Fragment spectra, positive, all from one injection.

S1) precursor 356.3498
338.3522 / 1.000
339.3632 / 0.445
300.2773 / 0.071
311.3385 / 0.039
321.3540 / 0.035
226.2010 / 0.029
Best ion formula, uncertain: C22H46NO2+. tR 34.2 min.

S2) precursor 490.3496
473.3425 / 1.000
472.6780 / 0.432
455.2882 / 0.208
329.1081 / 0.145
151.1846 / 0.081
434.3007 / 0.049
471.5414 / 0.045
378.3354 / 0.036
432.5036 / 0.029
Best ion formula, uncertain: C29H48NO5+. A better scan would help confirm this. Much of the strong signal is not assigned to this ion. tR 34.3 min.

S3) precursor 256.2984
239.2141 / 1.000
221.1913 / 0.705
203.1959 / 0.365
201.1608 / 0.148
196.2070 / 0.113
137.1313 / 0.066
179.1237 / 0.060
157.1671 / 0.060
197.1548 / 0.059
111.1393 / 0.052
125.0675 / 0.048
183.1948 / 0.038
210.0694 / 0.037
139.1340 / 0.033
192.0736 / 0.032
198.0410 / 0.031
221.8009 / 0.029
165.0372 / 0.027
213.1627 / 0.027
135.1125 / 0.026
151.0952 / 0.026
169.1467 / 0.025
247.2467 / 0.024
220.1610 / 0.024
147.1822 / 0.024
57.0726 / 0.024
Best ion formula, uncertain: C17H38N+. A better scan would help confirm this. tR 33.8 min.

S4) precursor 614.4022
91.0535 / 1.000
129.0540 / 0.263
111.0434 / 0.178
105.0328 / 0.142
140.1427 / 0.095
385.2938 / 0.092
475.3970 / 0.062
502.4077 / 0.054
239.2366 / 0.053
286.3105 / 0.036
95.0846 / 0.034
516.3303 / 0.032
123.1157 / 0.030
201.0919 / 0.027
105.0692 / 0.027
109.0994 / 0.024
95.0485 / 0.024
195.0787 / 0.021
Likely formula C36H52O7 ([M+NH4]+, ion C36H56NO7+). Confidence 0.86. tR 33.9 min.
Possible structures for C36H52O7 [M+NH4]+ (probability): CCCCCCCCCCCCCCCC(=O)OCC(O)C1OC(c2ccccc2)OC2COC(c3ccccc3)OC21, p=0.18 | CC(C)CCCCCCCCCCCCC(=O)OCC(O)C1OC(c2ccccc2)OC2COC(c3ccccc3)OC21, p=0.10 | other, p=0.72
Fragment ions: m/z 385.2938 C22H41O5+ | m/z 239.2366 C16H31O+ | m/z 129.0540 C6H9O3+ | m/z 111.0434 C6H7O2+ | m/z 105.0328 C7H5O+ | m/z 91.0535 C7H7+

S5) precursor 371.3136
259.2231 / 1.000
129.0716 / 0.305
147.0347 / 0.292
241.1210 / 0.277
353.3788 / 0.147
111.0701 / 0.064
Composition C22H43O4+; not identified further. A better scan would help confirm this. Much of the strong signal is not assigned to this ion. tR 34.2 min.

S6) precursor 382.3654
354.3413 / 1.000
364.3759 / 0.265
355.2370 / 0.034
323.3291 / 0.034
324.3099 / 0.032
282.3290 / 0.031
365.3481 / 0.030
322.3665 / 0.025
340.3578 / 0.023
Composition C24H48NO2+; not identified further. A better scan would help confirm this. Much of the strong signal is not assigned to this ion. tR 34.0 min.

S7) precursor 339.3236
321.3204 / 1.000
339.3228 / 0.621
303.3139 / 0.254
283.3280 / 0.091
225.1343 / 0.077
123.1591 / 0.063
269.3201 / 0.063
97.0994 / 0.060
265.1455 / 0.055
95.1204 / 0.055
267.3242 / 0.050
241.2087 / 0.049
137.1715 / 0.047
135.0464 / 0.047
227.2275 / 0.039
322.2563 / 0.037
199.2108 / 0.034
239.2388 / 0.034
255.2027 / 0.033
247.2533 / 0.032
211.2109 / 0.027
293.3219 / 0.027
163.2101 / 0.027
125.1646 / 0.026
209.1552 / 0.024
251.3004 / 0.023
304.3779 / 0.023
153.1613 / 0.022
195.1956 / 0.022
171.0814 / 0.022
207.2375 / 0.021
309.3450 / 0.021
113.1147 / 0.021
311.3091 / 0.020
Best ion formula, uncertain: C22H43O2+. Much of the strong signal is not assigned to this ion. tR 34.1 min.

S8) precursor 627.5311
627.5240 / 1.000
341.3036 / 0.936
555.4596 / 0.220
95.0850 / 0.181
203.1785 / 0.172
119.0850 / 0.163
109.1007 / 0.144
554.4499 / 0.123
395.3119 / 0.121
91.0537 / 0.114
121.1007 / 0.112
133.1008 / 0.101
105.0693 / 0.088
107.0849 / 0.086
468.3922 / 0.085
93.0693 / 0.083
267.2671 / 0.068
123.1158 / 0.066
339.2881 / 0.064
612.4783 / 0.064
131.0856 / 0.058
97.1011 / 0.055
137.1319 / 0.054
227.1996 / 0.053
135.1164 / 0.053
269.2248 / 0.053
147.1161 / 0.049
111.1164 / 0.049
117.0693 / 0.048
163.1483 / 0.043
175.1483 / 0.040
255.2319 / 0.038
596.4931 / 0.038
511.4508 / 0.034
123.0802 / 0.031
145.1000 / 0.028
Ranked ion formulas (unconfirmed): C41H71O4+ (80% of fragment height). The first would be C41H70O4 as [M+H]+. If C41H71O4+: fragments: 341.3036 C21H41O3+, 339.2881 C21H39O3+, 269.2248 C20H29+, 267.2671 C18H35O+, 227.1996 C14H27O2+, 203.1785 C15H23+, 163.1483 C12H19+, 147.1161 C11H15+, 137.1319 C10H17+, 135.1164 C10H15+, 133.1008 C10H13+, 131.0856 C10H11+, 123.1158 C9H15+, 121.1007 C9H13+, 119.0850 C9H11+, 117.0693 C9H9+, 111.1164 C8H15+, 109.1007 C8H13+, 107.0849 C8H11+, 105.0693 C8H9+, 97.1011 C7H13+, 95.0850 C7H11+, 93.0693 C7H9+, 91.0537 C7H7+. tR 34.0 min.

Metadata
Organism or sample type: Homo sapiens
Instrument: LTQ Orbitrap Velos
Preparation in this study: MPLEx chloroform/methanol extraction, lipid (organic) phase analysed by LC-MS/MS on LTQ Orbitrap Velos, HSS T3 column, positive mode.
Study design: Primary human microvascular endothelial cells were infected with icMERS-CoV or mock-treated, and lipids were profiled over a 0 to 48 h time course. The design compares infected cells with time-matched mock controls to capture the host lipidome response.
Run details: extract: MPLEx chloroform phase (lipids); time: 36 h; material: primary human microvascular endothelial cells; method: lipidomics, positive mode, HSS T3 column, LTQ Orbitrap Velos; treatment: icMERS-CoV infection
Title: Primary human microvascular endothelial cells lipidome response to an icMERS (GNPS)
Keywords: omics, lipidomics, MERS-CoV
